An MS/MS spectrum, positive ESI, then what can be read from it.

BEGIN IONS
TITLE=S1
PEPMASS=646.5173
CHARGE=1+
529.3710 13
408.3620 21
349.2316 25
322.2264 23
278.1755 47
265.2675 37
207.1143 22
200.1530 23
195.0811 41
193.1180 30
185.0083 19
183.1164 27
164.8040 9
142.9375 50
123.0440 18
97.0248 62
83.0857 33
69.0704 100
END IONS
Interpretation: Tentative composition C36H73NO6P+. Estimated probability 0.63. RT 10.7 min.
Peak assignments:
  278.1755 = C16H24NO3+
  207.1143 = C9H20O3P+
  195.0811 = C14H11O+
  183.1164 = C14H15+
  123.0440 = C7H7O2+
  83.0857 = C6H11+
  69.0704 = C5H9+

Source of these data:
Organism or sample type: Tunicata
Acquired on: 6545 Q-TOF LC/MS
Study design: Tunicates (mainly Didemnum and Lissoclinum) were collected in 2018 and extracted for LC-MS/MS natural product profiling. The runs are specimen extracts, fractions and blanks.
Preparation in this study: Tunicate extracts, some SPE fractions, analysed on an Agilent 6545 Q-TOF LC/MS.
Material: tunicate
Method: Agilent 6545 Q-TOF LC/MS
Project: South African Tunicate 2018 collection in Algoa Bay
